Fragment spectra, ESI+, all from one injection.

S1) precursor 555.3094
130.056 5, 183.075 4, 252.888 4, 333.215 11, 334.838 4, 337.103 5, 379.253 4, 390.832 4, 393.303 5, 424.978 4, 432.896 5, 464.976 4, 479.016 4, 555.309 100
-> Best ion formula, uncertain: C27H48NaO10+. Another ion of the same compound would help confirm this. Observed at 223 s.

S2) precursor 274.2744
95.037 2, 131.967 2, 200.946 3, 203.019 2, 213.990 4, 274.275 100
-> Best ion formula, uncertain: C16H36NO2+. Observed at 224 s.

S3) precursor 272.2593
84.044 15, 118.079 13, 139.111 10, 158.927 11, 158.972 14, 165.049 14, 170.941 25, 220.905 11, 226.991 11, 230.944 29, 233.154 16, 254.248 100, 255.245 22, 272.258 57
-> Best ion formula, uncertain: C16H34NO2+. Observed at 230 s.

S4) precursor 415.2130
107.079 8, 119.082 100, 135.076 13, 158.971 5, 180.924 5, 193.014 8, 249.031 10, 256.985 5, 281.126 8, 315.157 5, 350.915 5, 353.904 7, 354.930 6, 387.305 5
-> Best ion formula, uncertain: C24H31O6+. Some main peaks are unassigned, so the spectrum may be mixed. Observed at 241 s.

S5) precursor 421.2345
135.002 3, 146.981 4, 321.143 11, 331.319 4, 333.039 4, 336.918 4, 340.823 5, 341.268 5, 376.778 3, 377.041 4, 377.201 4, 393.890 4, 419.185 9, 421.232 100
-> Best ion formula, uncertain: C18H39NaO7P+. A better scan would help confirm this. Observed at 276 s.

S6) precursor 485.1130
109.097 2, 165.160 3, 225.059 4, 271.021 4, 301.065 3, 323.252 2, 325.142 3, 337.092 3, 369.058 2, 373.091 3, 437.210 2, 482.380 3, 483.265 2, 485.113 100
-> Best ion formula, uncertain: C23H21F3N2NaO3S+. Another ion of the same compound would help confirm this. Observed at 306 s.

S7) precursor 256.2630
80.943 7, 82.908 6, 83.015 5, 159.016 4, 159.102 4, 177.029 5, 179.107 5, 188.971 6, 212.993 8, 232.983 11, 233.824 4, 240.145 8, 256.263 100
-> Best ion formula, uncertain: C16H34NO+. A better scan would help confirm this. Observed at 308 s.

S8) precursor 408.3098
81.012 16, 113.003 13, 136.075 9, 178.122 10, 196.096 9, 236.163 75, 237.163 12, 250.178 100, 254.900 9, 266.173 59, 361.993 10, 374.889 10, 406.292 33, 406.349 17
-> Best ion formula, uncertain: C24H42NO4+. Estimated probability 0.84. Observed at 324 s.
Annotated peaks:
  266.173 C15H24NO3+
  250.178 C15H24NO2+
  236.163 C14H22NO2+
  196.096 C10H14NO3+
  178.122 C11H16NO+
  136.075 C8H10NO+

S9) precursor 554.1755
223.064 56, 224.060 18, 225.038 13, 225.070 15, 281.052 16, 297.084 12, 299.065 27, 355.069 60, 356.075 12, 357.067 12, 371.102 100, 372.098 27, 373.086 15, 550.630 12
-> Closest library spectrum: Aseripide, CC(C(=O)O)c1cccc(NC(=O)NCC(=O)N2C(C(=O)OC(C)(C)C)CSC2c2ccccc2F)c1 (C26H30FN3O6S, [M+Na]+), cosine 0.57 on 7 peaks; too weak to name it. Observed at 326 s.

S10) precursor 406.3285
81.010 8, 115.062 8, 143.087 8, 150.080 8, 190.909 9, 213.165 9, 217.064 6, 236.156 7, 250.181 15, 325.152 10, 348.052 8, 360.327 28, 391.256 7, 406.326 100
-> Best ion formula, uncertain: C25H44NO3+. A better scan would help confirm this. Observed at 329 s.

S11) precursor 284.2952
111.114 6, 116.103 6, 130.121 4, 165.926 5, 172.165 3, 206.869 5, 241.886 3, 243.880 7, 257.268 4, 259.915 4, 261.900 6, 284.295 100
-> Best ion formula, uncertain: C18H38NO+. Observed at 332 s.

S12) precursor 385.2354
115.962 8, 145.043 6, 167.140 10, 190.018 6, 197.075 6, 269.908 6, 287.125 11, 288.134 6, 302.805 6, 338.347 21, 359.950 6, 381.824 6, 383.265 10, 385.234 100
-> The ion is C22H34NaO4+. Another ion of the same compound would help confirm this. Observed at 337 s.

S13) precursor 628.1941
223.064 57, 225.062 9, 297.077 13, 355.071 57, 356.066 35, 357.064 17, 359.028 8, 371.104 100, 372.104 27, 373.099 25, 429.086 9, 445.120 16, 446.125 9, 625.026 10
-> Reads as siloxane background ion. Estimated probability 0.95. Observed at 344 s.

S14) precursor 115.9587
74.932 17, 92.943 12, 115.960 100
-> Reads as inorganic or metal-containing ion. Estimated probability 0.80. Observed at 351 s.

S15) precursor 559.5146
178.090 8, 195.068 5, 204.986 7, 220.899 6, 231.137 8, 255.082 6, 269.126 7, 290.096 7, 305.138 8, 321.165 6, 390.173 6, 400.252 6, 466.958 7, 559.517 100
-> The ion is C34H68N2NaO2+. Another ion of the same compound would help confirm this. Observed at 357 s.

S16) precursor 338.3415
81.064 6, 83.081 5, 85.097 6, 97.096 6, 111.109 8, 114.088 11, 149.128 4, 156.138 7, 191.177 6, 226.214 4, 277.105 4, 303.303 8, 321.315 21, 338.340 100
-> Likely the lipid FA 22:1 amide (C22H43NO, [M+H]+). Observed at 358 s.

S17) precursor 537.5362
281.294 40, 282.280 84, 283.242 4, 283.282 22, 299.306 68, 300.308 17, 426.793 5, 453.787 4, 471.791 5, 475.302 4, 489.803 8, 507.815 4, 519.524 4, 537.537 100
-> [M+H]+ of C34H68N2O2; a weak lead is N-[2-(hexadecanoylamino)ethyl]hexadecanamide, CCCCCCCCCCCCCCCC(=O)NCCNC(=O)CCCCCCCCCCCCCCC or something close to it. Estimated probability 0.62. Observed at 359 s.
Annotated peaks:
  537.537 precursor
  519.524 C34H67N2O+
  299.306 C18H39N2O+
  283.242 C21H31+
  282.280 C18H36NO+
  281.294 C18H37N2+
Ranked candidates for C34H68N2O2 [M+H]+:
  N-[2-(hexadecanoylamino)ethyl]hexadecanamide, CCCCCCCCCCCCCCCC(=O)NCCNC(=O)CCCCCCCCCCCCCCC, p=62%
  not listed, p=38%

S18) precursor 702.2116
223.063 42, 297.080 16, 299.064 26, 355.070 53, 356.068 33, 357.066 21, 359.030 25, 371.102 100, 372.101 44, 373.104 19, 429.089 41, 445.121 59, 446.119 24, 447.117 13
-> Reads as siloxane background ion. Estimated probability 0.95. Observed at 364 s.

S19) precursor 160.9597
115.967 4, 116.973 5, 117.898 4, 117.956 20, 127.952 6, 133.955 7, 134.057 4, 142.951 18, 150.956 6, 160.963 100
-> Reads as inorganic or metal-containing ion. A better scan would help confirm this. Estimated probability 0.52. Observed at 374 s.

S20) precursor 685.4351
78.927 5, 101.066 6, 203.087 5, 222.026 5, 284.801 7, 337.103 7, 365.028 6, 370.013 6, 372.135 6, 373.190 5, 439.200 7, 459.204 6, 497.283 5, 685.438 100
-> The ion is C42H63NaO4P+. Another ion of the same compound would help confirm this. Observed at 377 s.

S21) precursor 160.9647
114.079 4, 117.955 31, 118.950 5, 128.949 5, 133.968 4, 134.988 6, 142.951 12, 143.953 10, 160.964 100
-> Reads as inorganic or metal-containing ion. A better scan would help confirm this. Estimated probability 0.75. Observed at 380 s.

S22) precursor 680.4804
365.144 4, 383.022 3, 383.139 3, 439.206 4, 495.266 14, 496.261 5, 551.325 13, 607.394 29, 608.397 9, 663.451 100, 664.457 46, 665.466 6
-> Tentatively Tris(2,4-di-tert-butylphenyl)phosphate, CC(C)(C)c1ccc(OP(=O)(Oc2ccc(C(C)(C)C)cc2C(C)(C)C)Oc2ccc(C(C)(C)C)cc2C(C)(C)C)c(C(C)(C)C)c1 (C42H63O4P, [M+NH4]+). Estimated probability 0.64. Observed at 380 s.
Annotated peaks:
  663.451 C42H64O4P+
  607.394 C38H56O4P+
  551.325 C34H48O4P+
  496.261 C29H39NO4P+
  495.266 C30H40O4P+
Ranked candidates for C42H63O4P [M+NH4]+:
  Tris(2,4-di-tert-butylphenyl)phosphate, CC(C)(C)c1ccc(OP(=O)(Oc2ccc(C(C)(C)C)cc2C(C)(C)C)Oc2ccc(C(C)(C)C)cc2C(C)(C)C)c(C(C)(C)C)c1, p=64%
  not listed, p=36%

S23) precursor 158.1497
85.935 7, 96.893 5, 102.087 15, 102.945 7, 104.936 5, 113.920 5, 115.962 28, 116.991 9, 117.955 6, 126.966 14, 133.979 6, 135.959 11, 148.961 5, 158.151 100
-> Reads as inorganic or metal-containing ion. A better scan would help confirm this. Estimated probability 0.77. Observed at 390 s.

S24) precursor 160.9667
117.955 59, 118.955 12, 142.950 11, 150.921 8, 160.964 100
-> Reads as inorganic or metal-containing ion. Estimated probability 0.80. Observed at 391 s.

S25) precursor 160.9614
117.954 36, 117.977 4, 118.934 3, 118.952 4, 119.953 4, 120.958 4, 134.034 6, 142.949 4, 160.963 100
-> Reads as inorganic or metal-containing ion. A better scan would help confirm this. Estimated probability 0.78. Observed at 393 s.

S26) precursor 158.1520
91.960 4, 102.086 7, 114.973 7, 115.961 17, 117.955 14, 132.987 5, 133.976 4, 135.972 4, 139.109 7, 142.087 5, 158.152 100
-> Reads as inorganic or metal-containing ion. A better scan would help confirm this. Estimated probability 0.74. Observed at 397 s.

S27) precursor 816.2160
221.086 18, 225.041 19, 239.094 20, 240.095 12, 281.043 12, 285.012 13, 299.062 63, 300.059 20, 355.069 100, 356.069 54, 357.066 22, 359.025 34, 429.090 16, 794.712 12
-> Reads as siloxane background ion. A better scan would help confirm this. Estimated probability 0.93. Observed at 409 s.

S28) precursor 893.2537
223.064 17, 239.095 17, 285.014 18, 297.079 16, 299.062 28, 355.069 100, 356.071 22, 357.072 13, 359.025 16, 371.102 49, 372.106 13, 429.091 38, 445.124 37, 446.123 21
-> Reads as siloxane background ion. A better scan would help confirm this. Estimated probability 0.93. Observed at 410 s.

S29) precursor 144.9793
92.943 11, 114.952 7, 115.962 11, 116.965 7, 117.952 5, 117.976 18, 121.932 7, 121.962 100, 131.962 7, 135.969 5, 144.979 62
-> Reads as inorganic or metal-containing ion. A better scan would help confirm this. Estimated probability 0.67. Observed at 428 s.

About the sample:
Sample origin: Homo sapiens
Instrument: maXis
Clinical group: healthy
Material: urine
Data set: DrugMetabolism
